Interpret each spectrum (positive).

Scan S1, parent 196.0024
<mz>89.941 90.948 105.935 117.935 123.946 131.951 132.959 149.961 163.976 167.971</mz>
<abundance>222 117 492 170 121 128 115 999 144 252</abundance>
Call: Reads as inorganic or metal-containing ion. Estimated probability 0.80. Elutes at 9.9 min. Collision energy 30.

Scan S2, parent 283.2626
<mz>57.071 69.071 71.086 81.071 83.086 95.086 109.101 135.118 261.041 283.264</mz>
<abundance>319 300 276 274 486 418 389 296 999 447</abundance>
<ann>"C4H9+" "C5H9+" "C5H11+" "C6H9+" "C6H11+" "C7H11+" "C8H13+" "C10H15+" "" "precursor"</ann>
Call: The ion is C18H35O2+. Estimated probability 1.00. Elutes at 9.9 min. Collision energy 30.

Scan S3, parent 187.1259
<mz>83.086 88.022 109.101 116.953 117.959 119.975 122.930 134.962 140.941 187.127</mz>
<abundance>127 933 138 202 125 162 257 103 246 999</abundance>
<ann>"C6H11+" "C3H6NS+" "C8H13+" "" "" "" "" "" "" "precursor"</ann>
Call: [M+H]+ of C9H18N2S; best candidate, uncertain: 3-cyclohexyl-1,1-dimethylthiourea, CN(C)C(=S)NC1CCCCC1. Estimated probability 0.61. Elutes at 9.9 min. Collision energy 30.
Candidates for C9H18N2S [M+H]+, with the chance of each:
- 3-cyclohexyl-1,1-dimethylthiourea, CN(C)C(=S)NC1CCCCC1: 0.61
- other: 0.39

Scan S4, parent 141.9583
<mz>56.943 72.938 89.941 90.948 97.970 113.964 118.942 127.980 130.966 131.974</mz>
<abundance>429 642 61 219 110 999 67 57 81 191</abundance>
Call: Reads as inorganic or metal-containing ion. Estimated probability 0.80. Elutes at 9.9 min. Collision energy 30.

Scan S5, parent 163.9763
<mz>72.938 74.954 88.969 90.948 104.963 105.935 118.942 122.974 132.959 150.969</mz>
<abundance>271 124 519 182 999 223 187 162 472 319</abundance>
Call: Reads as inorganic or metal-containing ion. Estimated probability 0.80. Elutes at 9.9 min. Collision energy 30.

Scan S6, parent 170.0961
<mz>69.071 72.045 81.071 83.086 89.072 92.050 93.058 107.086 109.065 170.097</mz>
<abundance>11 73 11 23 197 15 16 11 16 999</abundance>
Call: The ion is C12H12N+. Elutes at 9.9 min. Collision energy 30.

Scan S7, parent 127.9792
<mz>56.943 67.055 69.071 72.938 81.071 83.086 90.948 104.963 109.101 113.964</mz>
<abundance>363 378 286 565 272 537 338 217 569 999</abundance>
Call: Reads as iron adduct ion (FeC3H6NO+). Estimated probability 0.94. Elutes at 9.9 min. Collision energy 30.

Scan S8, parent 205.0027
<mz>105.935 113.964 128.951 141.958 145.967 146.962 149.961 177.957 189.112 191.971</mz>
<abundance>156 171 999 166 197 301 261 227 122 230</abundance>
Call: Reads as inorganic or metal-containing ion. Estimated probability 0.80. Elutes at 9.9 min. Collision energy 30.

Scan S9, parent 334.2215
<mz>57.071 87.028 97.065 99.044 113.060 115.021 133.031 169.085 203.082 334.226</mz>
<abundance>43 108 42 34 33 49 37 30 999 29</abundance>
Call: Ion formula probably C16H32NO6+. This spectrum alone may not be enough to confirm it. Much of the strong signal is not assigned to this ion. Elutes at 9.9 min. Collision energy 30.

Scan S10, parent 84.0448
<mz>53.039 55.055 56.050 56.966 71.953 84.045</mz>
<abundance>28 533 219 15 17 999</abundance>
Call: Precursor loses CO to 56.050. By mass alone: 56.050 C3H6N+, 53.039 C4H5+. No confident formula. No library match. Elutes at 9.9 min. Collision energy 30.

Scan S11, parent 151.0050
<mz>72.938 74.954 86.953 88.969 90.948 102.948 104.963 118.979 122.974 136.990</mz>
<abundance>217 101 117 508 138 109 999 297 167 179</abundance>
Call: Reads as inorganic or metal-containing ion. Estimated probability 0.80. Elutes at 9.9 min. Collision energy 30.

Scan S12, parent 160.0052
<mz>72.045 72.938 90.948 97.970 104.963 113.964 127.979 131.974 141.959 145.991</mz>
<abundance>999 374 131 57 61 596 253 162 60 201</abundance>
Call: Reads as inorganic or metal-containing ion. Estimated probability 0.80. Elutes at 9.9 min. Collision energy 30.

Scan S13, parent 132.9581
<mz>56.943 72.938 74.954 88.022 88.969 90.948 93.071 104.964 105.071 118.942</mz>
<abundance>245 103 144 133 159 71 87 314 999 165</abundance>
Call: Precursor loses CO to 104.964. No confident formula. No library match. The spectrum may be mixed. Elutes at 9.9 min. Collision energy 30.

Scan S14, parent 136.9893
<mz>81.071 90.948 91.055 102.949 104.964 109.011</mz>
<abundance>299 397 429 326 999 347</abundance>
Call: Reads as iron adduct ion (FeC2H9O3+). This scan alone may not settle the call. Estimated probability 0.93. Elutes at 9.9 min. Collision energy 30.

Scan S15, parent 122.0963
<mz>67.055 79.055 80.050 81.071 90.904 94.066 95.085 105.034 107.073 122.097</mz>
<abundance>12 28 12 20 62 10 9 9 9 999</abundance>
<ann>"C5H7+" "C6H7+" "C5H6N+" "C6H9+" "" "C6H8N+" "C7H11+" "" "C7H9N+•" "precursor"</ann>
Call: The ion is C8H12N+. Estimated probability 0.95. Elutes at 9.9 min. Collision energy 30.

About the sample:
Organism: Homo sapiens
MS platform: Agilent 6545 QTOF
Genotype: KDM2B knockdown (shKDM2B)
Strain: MDA-MB-231
Material: breast cancer cells
Extract: 80% methanol
Sample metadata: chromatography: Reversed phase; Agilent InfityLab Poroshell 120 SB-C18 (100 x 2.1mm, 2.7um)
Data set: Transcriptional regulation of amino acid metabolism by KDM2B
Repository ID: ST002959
